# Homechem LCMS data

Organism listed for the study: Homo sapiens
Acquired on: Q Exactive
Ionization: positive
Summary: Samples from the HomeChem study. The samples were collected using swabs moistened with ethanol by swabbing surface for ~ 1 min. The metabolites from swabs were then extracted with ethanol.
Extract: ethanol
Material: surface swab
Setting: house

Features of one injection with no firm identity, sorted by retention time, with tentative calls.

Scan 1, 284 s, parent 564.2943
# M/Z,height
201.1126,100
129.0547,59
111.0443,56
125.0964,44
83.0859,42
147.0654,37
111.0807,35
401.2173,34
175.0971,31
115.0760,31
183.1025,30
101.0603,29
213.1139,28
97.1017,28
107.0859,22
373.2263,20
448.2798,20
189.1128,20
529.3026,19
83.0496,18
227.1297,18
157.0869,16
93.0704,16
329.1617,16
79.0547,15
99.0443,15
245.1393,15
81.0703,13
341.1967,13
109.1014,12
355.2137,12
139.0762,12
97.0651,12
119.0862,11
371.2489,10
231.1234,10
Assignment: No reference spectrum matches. Tentative formulas, best first: C31H43NNaO7+ 0.15. Small ions: 157.0869 C8H13O3+, 139.0762 C8H11O2+, 119.0862 C9H11+, 115.0760 C6H11O2+, 111.0807 C7H11O+, 111.0443 C6H7O2+, 109.1014 C8H13+, 107.0859 C8H11+, 101.0603 C5H9O2+, 99.0443 C5H7O2+, 97.1017 C7H13+, 97.0651 C6H9O+, 93.0704 C7H9+, 83.0859 C6H11+, 83.0496 C5H7O+, 81.0703 C6H9+, 79.0547 C6H7+.

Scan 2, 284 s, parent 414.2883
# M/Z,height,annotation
209.1176,100,C12H17O3+
268.1908,68,C15H26NO3+ (loss of C7H14O3)
125.0964,48,
93.0700,43,C7H9+
81.0701,41,C6H9+
129.0551,37,C6H9O3+
107.0857,35,C8H11+
111.0444,34,C6H7O2+
151.1123,34,C10H15O+
251.1653,34,C15H23O3+ (loss of C7H17NO3)
147.0655,32,C6H11O4+
379.2497,32,C22H35O5+ (loss of H2O + NH3)
97.1013,32,C7H13+
133.1014,30,C10H13+
123.0807,28,
95.0858,27,C7H11+
123.1170,25,C9H15+
83.0858,24,C6H11+
101.0599,23,C5H9O2+
183.1382,23,C11H19O2+
99.0443,22,C5H7O2+
109.0650,22,C7H9O+
333.2072,22,C20H29O4+ (loss of C2H11NO2)
124.1206,21,
233.1539,21,
135.0806,20,
121.1015,20,
111.0809,20,C7H11O+
228.1317,19,
125.0598,18,C7H9O2+
351.2163,18,C20H31O5+ (loss of C2H9NO)
169.1228,18,C10H17O2+
119.0858,18,C9H11+
98.1047,17,
85.0651,17,C5H9O+
105.0699,17,C8H9+
Assignment: Tentative composition C22H40NO6+. This scan alone may not settle the call.

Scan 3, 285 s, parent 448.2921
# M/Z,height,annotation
227.1284,100,C12H19O4+
413.2545,72,C22H37O7+ (loss of H2O + NH3)
125.0964,38,
189.1125,38,C9H17O4+
245.1386,35,C12H21O5+
123.1171,32,C9H15+
83.0494,27,C5H7O+
187.1331,24,C10H19O3+
97.1014,23,C7H13+
243.1595,22,C13H23O4+
81.0701,15,C6H9+
133.1014,14,C10H13+
83.0858,11,C6H11+
93.0701,9,C7H9+
107.0856,9,C8H11+
171.1018,7,C9H15O3+
109.1013,7,C8H13+
101.0600,6,C5H9O2+
95.0859,6,C7H11+
135.0806,6,
151.1120,5,C10H15O+
111.0807,5,C7H11O+
79.0545,4,C6H7+
143.1071,4,C8H15O2+
109.0654,4,C7H9O+
153.0913,4,C9H13O2+
105.0702,4,
95.0489,4,
367.2118,4,
85.0651,4,
123.0806,4,
99.0443,3,
119.0861,3,
99.0807,3,
91.0546,2,
147.1169,2,
Assignment: Tentative composition C22H42NO8+.

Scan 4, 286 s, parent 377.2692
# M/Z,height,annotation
127.1120,100,C8H15O+
107.0858,80,C8H11+
125.0964,64,
173.1328,56,C13H17+
155.1070,53,C9H15O2+
95.0857,52,C7H11+
133.1014,52,C10H13+
209.1539,49,C13H21O2+ (loss of C10H16O2)
191.1434,49,C13H19O+ (loss of C10H18O3)
123.0807,49,
189.1279,46,C13H17O+ (loss of C10H20O3)
93.0701,43,C7H9+
147.1170,40,C11H15+
149.0965,40,C10H13O+
165.1277,39,C11H17O+
121.1014,39,
99.0441,37,C5H7O2+
85.0651,36,C5H9O+
99.0807,36,C6H11O+
105.0701,35,C8H9+
119.0857,34,C9H11+
193.1590,34,C13H21O+ (loss of C10H16O3)
135.0808,33,
145.1014,33,C11H13+
109.1015,32,C8H13+
163.1120,31,C11H15O+
141.0914,30,C8H13O2+
131.0858,29,C10H11+
359.2594,28,C23H35O3+ (loss of H2O)
109.0651,28,C7H9O+
125.0599,27,C7H9O2+
81.0702,27,C6H9+
151.1122,26,C10H15O+
295.2273,25,C18H31O3+ (loss of C5H6O)
171.1170,24,C13H15+
159.1171,23,C12H15+
Assignment: Tentative composition C23H37O4+. This scan alone may not settle the call.

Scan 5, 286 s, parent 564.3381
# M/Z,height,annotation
125.0963,100,
227.1283,93,C12H19O4+
189.1126,85,C9H17O4+
97.1015,61,C7H13+
245.1391,59,C12H21O5+
143.0704,48,C7H11O3+
529.3016,42,C27H45O10+ (loss of H2O + NH3)
341.1971,37,C18H29O6+
387.2439,33,
359.2073,31,C18H31O7+
369.2289,31,C20H33O6+ (loss of C7H17NO5)
511.2898,30,C27H43O9+ (loss of 2 H2O + NH3)
83.0858,30,C6H11+
107.0858,30,C8H11+
415.2354,26,C21H35O8+ (loss of C6H15NO3)
199.0972,26,C10H15O4+
213.1119,23,C11H17O4+
387.1933,20,
175.0969,20,C8H15O4+
125.0601,20,C7H9O2+
171.1018,17,C9H15O3+
111.0806,17,C7H11O+
153.0915,17,C9H13O2+
115.0756,16,C6H11O2+
143.1071,16,C8H15O2+
79.0546,15,C6H7+
355.2119,13,C19H31O6+
401.2189,13,C20H33O8+ (loss of C7H17NO3)
397.2217,12,
81.0702,12,C6H9+
129.0912,12,C7H13O2+
161.0810,12,C7H13O4+
217.1074,12,C10H17O5+
93.0702,11,C7H9+
97.0648,11,C6H9O+
373.2231,10,C19H33O7+ (loss of C8H17NO4)
Assignment: Tentative composition C27H50NO11+.

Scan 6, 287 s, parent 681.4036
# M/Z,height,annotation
681.4062,100,C31H62NaO14+ (precursor)
125.0964,13,
189.1125,10,C9H17O4+
227.1284,10,C12H19O4+
97.1015,9,C7H13+
107.0857,6,C8H11+
228.1322,5,
379.2224,4,
121.1013,4,
83.0859,3,C6H11+
245.1383,3,C12H21O5+
171.1019,3,C9H15O3+
93.0702,3,C7H9+
416.2376,3,
476.2584,3,
628.3435,3,
167.1075,3,C10H15O2+
99.0442,3,C5H7O2+
190.1164,3,
475.2548,2,C21H40NaO10+
457.2448,2,
131.0862,2,C10H11+
153.0915,2,C9H13O2+
126.0997,2,
411.2380,2,
397.2295,2,
149.0965,2,C10H13O+
398.2281,2,
109.1013,2,C8H13+
119.0861,2,C9H11+
95.0856,2,C7H11+
412.2438,2,
122.1046,2,
415.2325,2,C19H36NaO8+
159.1504,2,
184.0731,2,C9H12O4+•
Assignment: C31H62NaO14+; most likely C31H62O14 as [M+Na]+. No structure assigned. Another ion of the same compound would help confirm this.

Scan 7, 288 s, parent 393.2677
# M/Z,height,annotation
205.1227,100,C13H17O2+ (loss of C10H20O3)
393.2644,69,C23H37O5+ (precursor)
99.0442,61,C5H7O2+
125.0964,58,
109.0651,51,C7H9O+
223.1332,50,C13H19O3+ (loss of C10H18O2)
123.0806,47,
107.0856,47,C8H11+
163.1122,40,C11H15O+
93.0701,36,C7H9+
127.1119,33,C8H15O+
95.0856,32,C7H11+
119.0858,31,C9H11+
121.1012,31,
375.2542,30,C23H35O4+ (loss of H2O)
145.1014,29,C11H13+
81.0702,28,C6H9+
165.0913,26,C10H13O2+
189.1275,26,C13H17O+
151.1120,25,C10H15O+
147.1169,24,C11H15+
133.1012,24,C10H13+
149.0964,24,C10H13O+
105.0701,24,C8H9+
85.0651,22,C5H9O+
135.0809,22,
137.0963,22,C9H13O+
111.0806,21,C7H11O+
161.0966,20,C11H13O+
109.1015,20,C8H13+
99.0805,20,C6H11O+
187.1118,20,C13H15O+
357.2436,20,C23H33O3+ (loss of 2 H2O)
159.1173,19,C12H15+
207.1381,19,C13H19O2+ (loss of C10H18O3)
97.0651,19,C6H9O+
Assignment: Tentative composition C23H37O5+.

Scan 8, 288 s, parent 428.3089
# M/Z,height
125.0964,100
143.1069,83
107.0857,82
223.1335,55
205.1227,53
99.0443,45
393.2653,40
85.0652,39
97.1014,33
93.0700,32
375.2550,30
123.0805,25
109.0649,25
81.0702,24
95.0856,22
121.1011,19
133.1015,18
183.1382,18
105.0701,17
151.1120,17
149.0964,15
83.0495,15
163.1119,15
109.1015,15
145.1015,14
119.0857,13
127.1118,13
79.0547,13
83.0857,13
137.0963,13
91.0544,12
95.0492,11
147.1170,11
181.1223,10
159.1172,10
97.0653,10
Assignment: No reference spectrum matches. No confident formula. Small ions: 159.1172 C12H15+, 149.0964 C10H13O+, 147.1170 C11H15+, 145.1015 C11H13+, 133.1015 C10H13+, 119.0857 C9H11+, 109.1015 C8H13+, 107.0857 C8H11+, 105.0701 C8H9+, 99.0443 C5H7O2+, 97.1014 C7H13+, 97.0653 C6H9O+, 95.0856 C7H11+, 93.0700 C7H9+, 91.0544 C7H7+, 85.0652 C5H9O+, 83.0857 C6H11+, 83.0495 C5H7O+, 81.0702 C6H9+, 79.0547 C6H7+.

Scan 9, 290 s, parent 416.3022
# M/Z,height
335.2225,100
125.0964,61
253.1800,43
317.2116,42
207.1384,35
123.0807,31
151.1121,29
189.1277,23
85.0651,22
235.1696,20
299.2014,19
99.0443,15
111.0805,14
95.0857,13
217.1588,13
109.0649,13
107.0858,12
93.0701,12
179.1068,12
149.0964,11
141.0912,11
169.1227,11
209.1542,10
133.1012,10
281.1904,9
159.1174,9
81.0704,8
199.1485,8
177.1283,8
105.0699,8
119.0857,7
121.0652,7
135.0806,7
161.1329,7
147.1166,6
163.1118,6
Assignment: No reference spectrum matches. Tentative formulas, best first: C22H42NO6+ 0.67. Assuming C22H42NO6+: assigned ions: 335.2225 C20H31O4+, 317.2116 C20H29O3+, 299.2014 C20H27O2+, 253.1800 C15H25O3+, 217.1588 C15H21O+, 209.1542 C13H21O2+, 207.1384 C13H19O2+, 199.1485 C15H19+, 189.1277 C13H17O+, 179.1068 C11H15O2+, 177.1283 C12H17O+, 169.1227 C10H17O2+, 163.1118 C11H15O+, 161.1329 C12H17+, 159.1174 C12H15+, 151.1121 C10H15O+, 149.0964 C10H13O+, 147.1166 C11H15+, 141.0912 C8H13O2+, 133.1012 C10H13+, 121.0652 C8H9O+, 119.0857 C9H11+, 111.0805 C7H11O+, 109.0649 C7H9O+, 107.0858 C8H11+, 105.0699 C8H9+, 99.0443 C5H7O2+, 95.0857 C7H11+, 93.0701 C7H9+, 85.0651 C5H9O+, 81.0704 C6H9+.

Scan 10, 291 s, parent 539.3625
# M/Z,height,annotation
125.0964,100,
227.1279,89,C12H19O4+
97.1014,76,C7H13+
189.1125,59,C9H17O4+
277.2166,57,C18H29O2+
107.0858,53,C8H11+
93.0701,43,C7H9+
521.3482,41,C30H49O7+ (loss of H2O)
83.0858,39,C6H11+
81.0703,37,C6H9+
139.0755,35,C8H11O2+
151.1119,34,C10H15O+
153.0910,31,C9H13O2+
121.1012,29,
95.0857,28,C7H11+
109.1014,27,C8H13+
245.1384,27,C12H21O5+
79.0546,24,C6H7+
111.0806,23,C7H11O+
147.1169,22,C11H15+
539.3564,20,C30H51O8+ (precursor)
99.0806,19,C6H11O+
351.2535,19,C21H35O4+ (loss of C9H16O4)
91.0545,18,C7H7+
135.0806,18,
105.0702,17,C8H9+
119.0860,16,C9H11+
165.1279,16,C11H17O+
95.0496,16,C6H7O+
161.1331,16,C12H17+
145.1012,15,C11H13+
135.1169,15,C10H15+
109.0651,15,C7H9O+
163.1121,14,C11H15O+
133.1014,14,C10H13+
149.0968,13,C10H13O+
Assignment: Tentative composition C30H51O8+. This scan alone may not settle the call.

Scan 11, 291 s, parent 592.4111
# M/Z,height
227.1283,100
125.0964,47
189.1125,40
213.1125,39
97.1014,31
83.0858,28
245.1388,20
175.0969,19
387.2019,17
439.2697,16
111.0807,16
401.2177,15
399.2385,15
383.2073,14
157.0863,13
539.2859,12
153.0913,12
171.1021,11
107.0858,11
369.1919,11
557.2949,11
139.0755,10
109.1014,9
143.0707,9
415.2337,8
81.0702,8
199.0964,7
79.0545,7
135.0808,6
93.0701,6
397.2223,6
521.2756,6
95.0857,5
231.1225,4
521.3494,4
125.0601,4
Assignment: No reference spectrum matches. No confident formula. Small ions: 171.1021 C9H15O3+, 157.0863 C8H13O3+, 143.0707 C7H11O3+, 111.0807 C7H11O+, 109.1014 C8H13+, 107.0858 C8H11+, 97.1014 C7H13+, 93.0701 C7H9+, 83.0858 C6H11+, 81.0702 C6H9+, 79.0545 C6H7+.

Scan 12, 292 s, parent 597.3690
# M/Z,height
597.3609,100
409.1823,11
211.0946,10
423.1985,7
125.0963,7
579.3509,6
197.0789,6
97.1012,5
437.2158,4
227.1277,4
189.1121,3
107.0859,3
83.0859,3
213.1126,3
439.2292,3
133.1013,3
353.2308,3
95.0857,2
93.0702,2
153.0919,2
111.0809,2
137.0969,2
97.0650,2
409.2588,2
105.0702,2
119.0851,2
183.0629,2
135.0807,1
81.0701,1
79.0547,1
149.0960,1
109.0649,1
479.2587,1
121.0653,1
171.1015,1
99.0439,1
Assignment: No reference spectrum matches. No confident formula. Small ions: 153.0919 C9H13O2+, 137.0969 C9H13O+, 133.1013 C10H13+, 121.0653 C8H9O+, 119.0851 C9H11+, 111.0809 C7H11O+, 107.0859 C8H11+, 105.0702 C8H9+, 97.1012 C7H13+, 95.0857 C7H11+, 93.0702 C7H9+, 83.0859 C6H11+, 81.0701 C6H9+, 79.0547 C6H7+.

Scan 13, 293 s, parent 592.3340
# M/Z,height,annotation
227.1283,100,C12H19O4+
125.0963,40,
189.1125,40,C9H17O4+
399.2386,23,C21H35O7+ (loss of C7H15NO5)
97.1014,23,C7H13+
387.2018,22,C19H31O8+
245.1388,19,C12H21O5+
415.2334,13,C21H35O8+ (loss of C7H15NO4)
143.0706,12,C7H11O3+
213.1122,12,C11H17O4+
539.2864,11,C28H43O10+ (loss of 2 H2O + NH3)
199.0967,11,C10H15O4+
171.1020,11,C9H15O3+
397.2236,11,C21H33O7+ (loss of C7H17NO5)
83.0858,10,C6H11+
369.1918,10,C19H29O7+
109.1014,10,C8H13+
557.2960,9,C28H45O11+ (loss of H2O + NH3)
107.0858,9,C8H11+
153.0913,9,C9H13O2+
439.2709,7,C24H39O7+ (loss of C4H11NO5)
81.0702,6,C6H9+
125.0600,6,C7H9O2+
175.0969,5,C8H15O4+
93.0700,5,C7H9+
229.1444,5,C12H21O4+
111.0807,5,C7H11O+
277.2161,5,C18H29O2+
521.2762,5,C28H41O9+ (loss of H9NO3)
79.0545,4,C6H7+
135.0804,4,
383.2062,4,
521.3491,4,
351.1821,3,
401.2156,3,
173.1180,3,
Assignment: Tentative composition C28H50NO12+.

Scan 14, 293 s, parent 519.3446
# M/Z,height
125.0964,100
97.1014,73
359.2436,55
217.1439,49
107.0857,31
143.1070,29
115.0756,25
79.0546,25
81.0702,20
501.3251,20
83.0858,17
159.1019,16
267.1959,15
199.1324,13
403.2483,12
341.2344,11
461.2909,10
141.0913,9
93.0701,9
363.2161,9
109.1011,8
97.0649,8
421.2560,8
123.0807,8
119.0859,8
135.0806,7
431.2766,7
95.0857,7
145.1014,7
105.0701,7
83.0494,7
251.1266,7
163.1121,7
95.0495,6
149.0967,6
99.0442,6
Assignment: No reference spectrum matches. Tentative formulas, best first: C29H47N2O6+ 0.44. Small ions: 163.1121 C11H15O+, 159.1019 C8H15O3+, 149.0967 C10H13O+, 145.1014 C11H13+, 143.1070 C8H15O2+, 141.0913 C8H13O2+, 119.0859 C9H11+, 115.0756 C6H11O2+, 109.1011 C8H13+, 107.0857 C8H11+, 105.0701 C8H9+, 97.1014 C7H13+, 95.0857 C7H11+, 95.0495 C6H7O+, 93.0701 C7H9+, 83.0858 C6H11+, 83.0494 C5H7O+, 81.0702 C6H9+, 79.0546 C6H7+.

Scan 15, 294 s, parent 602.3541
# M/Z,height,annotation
170.1180,100,C9H16NO2+
227.1284,45,C12H19O4+
125.0963,39,
414.2496,28,C21H36NO7+ (loss of C9H16O4)
107.0858,25,C8H11+
153.0912,23,C9H13O2+
97.1015,22,C7H13+
189.1124,21,C9H17O4+
135.0806,17,
397.2245,16,C21H33O7+
83.0858,11,C6H11+
566.3340,10,C30H48NO9+ (loss of 2 H2O)
99.0442,9,C5H7O2+
171.1016,8,C9H15O3+
142.1235,8,C8H16NO+
415.2361,8,
584.3401,7,
93.0702,7,C7H9+
245.1383,7,C12H21O5+
152.1073,7,C9H14NO+
79.0545,7,C6H7+
396.2365,7,
295.2028,6,
124.1123,5,C8H14N+
81.0703,5,C6H9+
109.1015,5,C8H13+
188.1284,5,C9H18NO3+
95.0856,5,C7H11+
123.0805,5,
244.1546,5,C12H22NO4+
111.0807,4,C7H11O+
83.0494,4,C5H7O+
119.0857,4,
101.0598,4,
109.0650,4,
97.0651,4,
Assignment: Tentative composition C30H52NO11+.

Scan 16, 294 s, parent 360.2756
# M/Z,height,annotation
279.1959,100,C17H27O3+ (loss of C2H11NO2)
109.0650,54,C7H9O+
211.1696,39,C13H23O2+ (loss of C6H15NO3)
155.1071,37,C9H15O2+
175.1120,36,C12H15O+ (loss of C7H23NO4)
193.1591,36,C13H21O+ (loss of C6H17NO4)
261.1859,31,C17H25O2+ (loss of C2H13NO3)
127.1119,27,C8H15O+
111.0805,20,C7H11O+
297.2067,19,C17H29O4+ (loss of C2H9NO)
107.0857,18,C8H11+
105.0700,15,C8H9+
125.0963,15,
193.1232,15,C12H17O2+ (loss of C7H21NO3)
175.1482,15,C13H19+ (loss of C6H19NO5)
147.1171,14,C11H15+
163.1125,11,C11H15O+ (loss of C8H23NO4)
119.0859,10,C9H11+
243.1749,10,C17H23O+ (loss of C2H15NO4)
95.0857,9,C7H11+
183.1385,9,C11H19O2+ (loss of C8H19NO3)
99.0806,8,C6H11O+
93.0702,8,C7H9+
109.1017,8,C8H13+
81.0702,7,C6H9+
181.1226,7,C11H17O2+ (loss of C8H21NO3)
133.1014,6,C10H13+
121.1011,6,
159.1172,6,C12H15+
190.1325,6,
121.0649,5,C8H9O+
135.1172,5,C10H15+
157.1019,5,C12H13+
131.0854,5,C10H11+
189.1282,4,C13H17O+ (loss of C6H21NO4)
97.0650,4,C6H9O+
Assignment: Tentative composition C19H38NO5+. The call may need more than this one scan.
